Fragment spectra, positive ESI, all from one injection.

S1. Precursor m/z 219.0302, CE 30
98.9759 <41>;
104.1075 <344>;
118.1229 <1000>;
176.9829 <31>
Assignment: No confident formula. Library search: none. The spectrum may be mixed. RT 7.5 min.

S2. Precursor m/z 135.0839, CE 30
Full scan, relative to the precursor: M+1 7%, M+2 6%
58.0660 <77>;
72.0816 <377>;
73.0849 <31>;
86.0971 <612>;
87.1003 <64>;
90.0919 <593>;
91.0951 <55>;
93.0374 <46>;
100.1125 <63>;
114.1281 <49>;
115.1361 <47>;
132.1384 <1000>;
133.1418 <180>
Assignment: Small ions: 72.0816 C4H10N+, 58.0660 C3H8N+. No confident formula. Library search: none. RT 7.5 min.

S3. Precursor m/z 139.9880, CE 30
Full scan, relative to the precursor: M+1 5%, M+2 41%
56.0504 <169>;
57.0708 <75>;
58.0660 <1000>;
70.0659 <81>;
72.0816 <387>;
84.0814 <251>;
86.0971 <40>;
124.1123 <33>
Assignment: No confident formula. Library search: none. RT 7.5 min.

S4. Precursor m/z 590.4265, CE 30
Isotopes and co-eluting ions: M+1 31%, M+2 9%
59.0612 <253>;
71.0863 <520> C5H11+;
89.0604 <1000>;
92.0779 <617>;
133.0859 <853>;
229.2920 <284>
Assignment: Best ion formula, uncertain: C31H60NO9+. RT 7.4 min.
Ranked candidates for C31H56O9 [M+NH4]+: 0.30 CCCCCCCCCc1ccc(OCCOCCOCCOCCOCCOCCOCCOCCO)cc1; 0.70 none of these

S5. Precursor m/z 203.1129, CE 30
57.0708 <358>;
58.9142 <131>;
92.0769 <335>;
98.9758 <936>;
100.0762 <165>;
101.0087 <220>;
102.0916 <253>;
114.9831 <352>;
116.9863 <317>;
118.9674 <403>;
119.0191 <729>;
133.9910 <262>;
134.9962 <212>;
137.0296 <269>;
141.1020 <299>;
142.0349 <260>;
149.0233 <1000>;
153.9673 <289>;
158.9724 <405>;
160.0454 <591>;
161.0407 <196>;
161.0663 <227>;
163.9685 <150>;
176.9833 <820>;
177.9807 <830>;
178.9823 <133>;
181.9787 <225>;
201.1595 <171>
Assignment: Small ions: 102.0916 C5H12NO+, 100.0762 C5H10NO+. No confident formula. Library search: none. The spectrum may be mixed. RT 7.5 min.

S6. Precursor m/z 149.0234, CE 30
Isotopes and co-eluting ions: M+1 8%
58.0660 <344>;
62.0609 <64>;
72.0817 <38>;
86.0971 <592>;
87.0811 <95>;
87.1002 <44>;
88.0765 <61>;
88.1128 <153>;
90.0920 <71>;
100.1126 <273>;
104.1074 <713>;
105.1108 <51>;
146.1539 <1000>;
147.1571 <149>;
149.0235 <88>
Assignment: No confident formula. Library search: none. RT 7.5 min.

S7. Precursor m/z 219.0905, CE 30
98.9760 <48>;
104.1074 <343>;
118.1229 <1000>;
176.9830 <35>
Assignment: Small ions: 118.1229 C6H16NO+, 104.1074 C5H14NO+. Commonly read as 104.1074 (choline), though other structures fit. No confident formula. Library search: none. The spectrum may be mixed. RT 7.5 min.

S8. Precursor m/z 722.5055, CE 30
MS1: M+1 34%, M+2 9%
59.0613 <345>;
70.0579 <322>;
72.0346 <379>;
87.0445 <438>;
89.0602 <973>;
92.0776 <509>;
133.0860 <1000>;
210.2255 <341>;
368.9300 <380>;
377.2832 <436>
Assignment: Best ion formula, uncertain: C37H72NO12+. This scan alone may not settle the call. RT 7.4 min.

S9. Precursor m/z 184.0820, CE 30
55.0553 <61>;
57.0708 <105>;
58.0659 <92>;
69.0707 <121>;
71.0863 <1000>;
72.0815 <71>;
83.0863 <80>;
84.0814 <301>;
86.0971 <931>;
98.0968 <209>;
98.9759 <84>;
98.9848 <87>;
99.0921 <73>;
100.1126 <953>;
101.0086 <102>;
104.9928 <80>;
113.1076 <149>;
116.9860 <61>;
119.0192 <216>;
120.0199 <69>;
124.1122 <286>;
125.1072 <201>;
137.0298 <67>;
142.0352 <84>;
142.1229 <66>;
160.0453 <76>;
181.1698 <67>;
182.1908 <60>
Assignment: Small ions: 113.1076 C6H13N2+. No confident formula. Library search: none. The spectrum may be mixed. RT 7.5 min.

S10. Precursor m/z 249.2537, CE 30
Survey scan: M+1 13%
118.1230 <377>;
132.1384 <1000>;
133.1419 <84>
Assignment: Small ions: 132.1384 C7H18NO+, 118.1230 C6H16NO+. No confident formula. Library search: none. RT 7.6 min.

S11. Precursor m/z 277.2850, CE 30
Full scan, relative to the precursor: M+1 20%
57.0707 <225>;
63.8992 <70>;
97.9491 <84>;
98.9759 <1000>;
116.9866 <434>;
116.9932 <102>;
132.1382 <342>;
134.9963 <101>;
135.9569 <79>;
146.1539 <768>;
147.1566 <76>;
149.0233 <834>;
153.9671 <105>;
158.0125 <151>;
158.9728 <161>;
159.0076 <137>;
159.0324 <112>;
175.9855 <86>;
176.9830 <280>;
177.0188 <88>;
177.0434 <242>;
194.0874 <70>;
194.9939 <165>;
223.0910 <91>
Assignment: Small ions: 146.1539 C8H20NO+, 132.1382 C7H18NO+, 57.0707 C4H9+. No confident formula. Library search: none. RT 7.5 min.

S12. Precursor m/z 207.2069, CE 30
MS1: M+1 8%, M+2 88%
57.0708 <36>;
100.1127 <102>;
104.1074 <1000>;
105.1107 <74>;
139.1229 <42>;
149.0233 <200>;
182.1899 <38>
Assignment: Possibly a dimer of the ion at 104.1074. Small ions: 104.1074 C5H14NO+. Commonly read as 104.1074 (choline), though other structures fit. No confident formula. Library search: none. RT 7.4 min.

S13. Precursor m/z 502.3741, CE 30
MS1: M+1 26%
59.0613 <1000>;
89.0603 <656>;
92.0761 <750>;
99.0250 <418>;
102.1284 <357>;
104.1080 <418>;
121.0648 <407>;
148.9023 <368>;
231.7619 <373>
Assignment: The ion is C27H52NO7+. This scan alone may not settle the call. Some main peaks are unassigned, so the spectrum may be mixed. RT 7.5 min.

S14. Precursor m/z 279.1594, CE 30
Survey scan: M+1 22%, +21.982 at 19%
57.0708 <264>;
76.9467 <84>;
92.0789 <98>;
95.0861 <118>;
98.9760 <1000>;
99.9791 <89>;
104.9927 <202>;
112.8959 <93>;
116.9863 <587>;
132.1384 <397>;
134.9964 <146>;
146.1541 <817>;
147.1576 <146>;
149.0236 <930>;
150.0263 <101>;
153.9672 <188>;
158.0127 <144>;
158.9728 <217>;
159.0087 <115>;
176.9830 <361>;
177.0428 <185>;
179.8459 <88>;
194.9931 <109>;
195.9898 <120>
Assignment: The ion is C16H23O4+. Some main peaks are unassigned, so the spectrum may be mixed. RT 7.6 min.

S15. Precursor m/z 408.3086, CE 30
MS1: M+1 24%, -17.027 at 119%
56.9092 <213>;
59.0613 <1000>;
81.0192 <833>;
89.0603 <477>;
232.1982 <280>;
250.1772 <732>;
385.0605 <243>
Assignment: Small ions: 89.0603 C4H9O2+, 59.0613 C2H7N2+. Commonly read as 89.0603 (polyethylene glycol unit), though other structures fit. No confident formula. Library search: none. RT 7.6 min.

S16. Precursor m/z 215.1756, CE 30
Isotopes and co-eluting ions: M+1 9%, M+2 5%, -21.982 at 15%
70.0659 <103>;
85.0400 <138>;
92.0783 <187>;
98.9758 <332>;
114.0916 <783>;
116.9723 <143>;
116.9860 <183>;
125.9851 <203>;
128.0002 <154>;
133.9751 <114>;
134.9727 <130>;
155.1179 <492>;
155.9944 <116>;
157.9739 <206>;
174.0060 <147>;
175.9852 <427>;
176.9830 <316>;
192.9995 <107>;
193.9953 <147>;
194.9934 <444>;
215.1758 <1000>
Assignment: Best ion formula, uncertain: C11H23N2O2+. This spectrum alone may not be enough to confirm it. Some main peaks are unassigned, so the spectrum may be mixed. RT 7.4 min.

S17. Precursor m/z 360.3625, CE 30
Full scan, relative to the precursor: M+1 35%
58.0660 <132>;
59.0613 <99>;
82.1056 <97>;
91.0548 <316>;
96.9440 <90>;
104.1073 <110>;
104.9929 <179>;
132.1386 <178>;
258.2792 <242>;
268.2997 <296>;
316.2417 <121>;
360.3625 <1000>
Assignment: The ion is C25H46N+. This scan alone may not settle the call. RT 7.5 min.

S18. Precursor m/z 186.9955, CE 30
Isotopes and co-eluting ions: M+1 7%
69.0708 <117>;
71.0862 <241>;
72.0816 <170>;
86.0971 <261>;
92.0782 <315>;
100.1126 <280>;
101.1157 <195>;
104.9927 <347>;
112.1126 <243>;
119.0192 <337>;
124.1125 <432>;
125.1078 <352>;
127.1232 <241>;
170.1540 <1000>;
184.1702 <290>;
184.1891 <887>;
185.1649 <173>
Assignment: No confident formula. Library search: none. RT 7.5 min.

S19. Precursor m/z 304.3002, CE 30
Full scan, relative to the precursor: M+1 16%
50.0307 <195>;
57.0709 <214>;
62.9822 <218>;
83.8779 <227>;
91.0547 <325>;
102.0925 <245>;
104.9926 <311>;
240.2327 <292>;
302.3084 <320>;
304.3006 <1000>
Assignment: Best ion formula, uncertain: C21H38N+. This scan alone may not settle the call. Some main peaks are unassigned, so the spectrum may be mixed. RT 7.5 min.

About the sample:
Sample origin: Homo sapiens
Mass spectrometer: Thermo Q Exactive Orbitrap
This injection: material: cultured cells; strain: THP1; genotype: IFITM3 overexpression; group: THP1 Oe-IFITM3; chromatography: Reversed phase; ACQUITY UPLC HSS T3 (150 x 2.1mm,1.8um)
Dataset: IFN-inducible phospholipid levels govern endosomal antiviral immunity
Repository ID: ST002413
